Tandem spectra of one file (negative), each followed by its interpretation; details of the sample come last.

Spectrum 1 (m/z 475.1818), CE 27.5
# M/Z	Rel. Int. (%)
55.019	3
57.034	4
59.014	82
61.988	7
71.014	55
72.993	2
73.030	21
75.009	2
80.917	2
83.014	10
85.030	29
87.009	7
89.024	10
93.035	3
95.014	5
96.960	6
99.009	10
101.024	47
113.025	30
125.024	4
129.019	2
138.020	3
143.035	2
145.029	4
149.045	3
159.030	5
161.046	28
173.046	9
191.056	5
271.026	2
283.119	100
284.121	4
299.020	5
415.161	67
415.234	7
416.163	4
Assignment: Losses from the precursor: C2H4O2 to 415.161. Assigned ions: 283.119 C14H19O6-, 113.025 C5H5O3-, 101.024 C4H5O3-, 85.030 C4H5O2-, 71.014 C3H3O2-, 59.014 C2H3O2-. Tentatively CC1OC(OCc2ccccc2)C(O)C(OC2OC(CO)C(O)C(O)C2O)C1O or a related isomer (C19H28O10, [M+CH3COO]-).

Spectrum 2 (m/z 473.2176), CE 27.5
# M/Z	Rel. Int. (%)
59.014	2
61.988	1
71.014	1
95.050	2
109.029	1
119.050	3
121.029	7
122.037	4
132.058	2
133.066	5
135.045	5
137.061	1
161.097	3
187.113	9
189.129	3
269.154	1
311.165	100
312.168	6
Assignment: Losses from the precursor: C6H10O5 to 311.165. Fragments: 187.113 C13H15O-, 121.029 C7H5O2-. Ion C26H33O8-, likely [M-H]- of C26H34O8; structure open.

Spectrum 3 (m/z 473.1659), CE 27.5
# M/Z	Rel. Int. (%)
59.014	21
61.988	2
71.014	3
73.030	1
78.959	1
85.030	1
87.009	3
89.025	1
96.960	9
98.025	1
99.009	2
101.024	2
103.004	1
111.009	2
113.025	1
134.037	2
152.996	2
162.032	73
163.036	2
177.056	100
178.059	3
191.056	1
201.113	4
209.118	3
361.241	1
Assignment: Main product ions: 177.056 C10H9O3-, 59.014 C2H3O2-. Ion C21H29O12-, likely [M-H]- of C21H30O12; structure open.

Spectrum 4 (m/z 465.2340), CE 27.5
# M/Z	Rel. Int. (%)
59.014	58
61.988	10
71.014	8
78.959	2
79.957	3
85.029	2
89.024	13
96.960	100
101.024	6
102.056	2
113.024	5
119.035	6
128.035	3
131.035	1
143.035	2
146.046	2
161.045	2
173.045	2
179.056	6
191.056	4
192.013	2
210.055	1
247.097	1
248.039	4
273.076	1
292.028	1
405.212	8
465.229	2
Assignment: Small ions: 101.024 C4H5O3-, 89.024 C3H5O3-, 71.014 C3H3O2-, 59.014 C2H3O2-. Formula: undetermined. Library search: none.

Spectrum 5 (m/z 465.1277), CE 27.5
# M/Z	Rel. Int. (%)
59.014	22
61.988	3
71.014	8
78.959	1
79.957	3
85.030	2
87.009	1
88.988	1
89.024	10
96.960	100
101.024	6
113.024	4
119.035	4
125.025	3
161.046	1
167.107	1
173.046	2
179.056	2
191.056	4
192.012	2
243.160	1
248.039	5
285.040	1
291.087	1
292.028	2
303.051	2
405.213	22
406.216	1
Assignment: Small ions: 101.024 C4H5O3-, 89.024 C3H5O3-, 71.014 C3H3O2-, 59.014 C2H3O2-. Ranked ion formulas (unconfirmed): C20H25N4O5S2- (score 0.24, explains 88%). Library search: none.

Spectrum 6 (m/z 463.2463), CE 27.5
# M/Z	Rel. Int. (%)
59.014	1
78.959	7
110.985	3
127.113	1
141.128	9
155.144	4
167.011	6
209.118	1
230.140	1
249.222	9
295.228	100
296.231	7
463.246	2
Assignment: Fragments: 167.011 C4H8O5P-, 141.128 C9H17O-, 78.959 O3P-. Ion C22H40O8P-, likely [M-H]- of C22H41O8P; structure open.

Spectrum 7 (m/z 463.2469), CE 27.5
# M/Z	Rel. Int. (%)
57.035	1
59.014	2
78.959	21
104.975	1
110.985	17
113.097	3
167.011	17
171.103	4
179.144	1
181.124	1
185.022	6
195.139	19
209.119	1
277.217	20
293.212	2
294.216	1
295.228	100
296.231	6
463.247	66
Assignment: Main product ions: 195.139 C12H19O2-, 78.959 O3P-. Ion C22H40O8P-, likely [M-H]- of C22H41O8P; structure open.

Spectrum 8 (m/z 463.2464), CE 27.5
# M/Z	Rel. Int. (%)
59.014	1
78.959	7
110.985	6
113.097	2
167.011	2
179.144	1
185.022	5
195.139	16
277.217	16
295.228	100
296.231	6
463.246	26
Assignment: Fragment formulas: 195.139 C12H19O2-, 110.985 CH4O4P-, 78.959 O3P-. Ion C22H40O8P-, likely [M-H]- of C22H41O8P; structure open.

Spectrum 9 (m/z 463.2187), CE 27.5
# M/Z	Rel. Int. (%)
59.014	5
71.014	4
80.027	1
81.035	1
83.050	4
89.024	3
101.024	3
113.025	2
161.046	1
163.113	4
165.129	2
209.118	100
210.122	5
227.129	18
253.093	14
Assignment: Ion C21H35O11-, likely [M-H]- of C21H36O11; structure open.

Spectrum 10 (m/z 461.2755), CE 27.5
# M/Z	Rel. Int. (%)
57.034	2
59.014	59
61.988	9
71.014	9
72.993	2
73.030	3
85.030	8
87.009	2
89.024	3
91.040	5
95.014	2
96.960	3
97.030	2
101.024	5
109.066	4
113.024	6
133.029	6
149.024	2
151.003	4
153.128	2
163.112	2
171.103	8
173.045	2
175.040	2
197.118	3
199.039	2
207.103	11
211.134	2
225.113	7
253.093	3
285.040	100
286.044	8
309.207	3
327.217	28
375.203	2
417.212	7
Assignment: Peaks explained: 225.113 C12H17O4-, 207.103 C12H15O3-, 171.103 C9H15O3-, 85.030 C4H5O2-, 71.014 C3H3O2-, 59.014 C2H3O2-. Ion formula probably C23H41O9-.

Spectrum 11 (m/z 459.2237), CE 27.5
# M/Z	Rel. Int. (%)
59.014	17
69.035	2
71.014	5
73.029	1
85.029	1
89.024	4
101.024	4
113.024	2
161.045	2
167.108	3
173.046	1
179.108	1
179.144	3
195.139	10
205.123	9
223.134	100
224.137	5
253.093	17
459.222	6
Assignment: Fragments: 253.093 C9H17O8-, 223.134 C13H19O3-, 59.014 C2H3O2-. Ion C22H35O10-, likely [M-H]- of C22H36O10; structure open.

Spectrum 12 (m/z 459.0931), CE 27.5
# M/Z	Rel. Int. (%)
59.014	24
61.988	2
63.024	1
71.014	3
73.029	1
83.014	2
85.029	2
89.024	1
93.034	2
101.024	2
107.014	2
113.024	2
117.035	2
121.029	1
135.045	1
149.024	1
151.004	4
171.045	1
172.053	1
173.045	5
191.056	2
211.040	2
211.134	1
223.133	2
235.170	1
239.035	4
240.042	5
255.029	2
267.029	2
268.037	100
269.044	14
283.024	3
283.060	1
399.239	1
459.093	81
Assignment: Fragments: 173.045 C7H9O5-, 59.014 C2H3O2-. Ion C22H19O11-, likely [M-H]- of C22H20O11; structure open.

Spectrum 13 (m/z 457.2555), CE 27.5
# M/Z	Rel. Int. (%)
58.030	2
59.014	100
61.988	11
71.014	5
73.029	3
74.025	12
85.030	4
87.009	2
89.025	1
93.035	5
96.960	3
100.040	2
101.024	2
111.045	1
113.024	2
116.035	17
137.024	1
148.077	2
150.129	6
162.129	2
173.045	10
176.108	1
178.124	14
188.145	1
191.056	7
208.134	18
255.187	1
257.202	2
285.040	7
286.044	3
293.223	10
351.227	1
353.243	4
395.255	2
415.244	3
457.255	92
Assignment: Small ions: 116.035 C4H6NO3-, 74.025 C2H4NO2-, 59.014 C2H3O2-. Formula: undetermined. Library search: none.

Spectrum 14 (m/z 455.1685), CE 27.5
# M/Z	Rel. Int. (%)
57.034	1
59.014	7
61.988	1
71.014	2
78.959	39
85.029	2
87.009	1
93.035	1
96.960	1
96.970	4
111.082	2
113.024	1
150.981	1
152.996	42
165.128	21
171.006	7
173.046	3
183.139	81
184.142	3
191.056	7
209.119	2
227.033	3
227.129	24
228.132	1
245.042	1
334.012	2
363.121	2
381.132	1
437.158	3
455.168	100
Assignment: Fragments: 227.129 C12H19O4-, 191.056 C7H11O6-, 183.139 C11H19O2-, 165.128 C11H17O-, 152.996 C3H6O5P-, 78.959 O3P-. A weak lead: LPG 12:2;O2, C18H33O11P, [M-H]-.

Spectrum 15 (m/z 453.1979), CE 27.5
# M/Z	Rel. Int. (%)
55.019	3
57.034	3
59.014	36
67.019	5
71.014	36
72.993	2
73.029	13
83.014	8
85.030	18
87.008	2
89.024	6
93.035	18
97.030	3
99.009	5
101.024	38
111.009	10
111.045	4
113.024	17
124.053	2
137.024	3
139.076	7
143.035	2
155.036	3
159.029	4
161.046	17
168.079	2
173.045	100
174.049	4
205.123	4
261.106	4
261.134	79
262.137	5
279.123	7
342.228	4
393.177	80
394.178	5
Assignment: Fragments: 261.134 C12H21O6-, 173.045 C7H9O5-. Ion C19H33O12-, likely [M+CH3COO]- of C17H30O10; structure open.

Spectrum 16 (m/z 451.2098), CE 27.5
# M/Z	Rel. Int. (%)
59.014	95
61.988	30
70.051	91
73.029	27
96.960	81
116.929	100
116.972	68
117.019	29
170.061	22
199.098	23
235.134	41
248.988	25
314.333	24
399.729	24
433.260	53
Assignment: Small ions: 73.029 C3H5O2-, 59.014 C2H3O2-. Formula: undetermined. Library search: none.

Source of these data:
Organism listed for the study: Broussonetia papyrifera
MS platform: Q Exactive
Data set: Reference metabolome of Broussonetia papyrifera, several tissues, redundant spectra removed
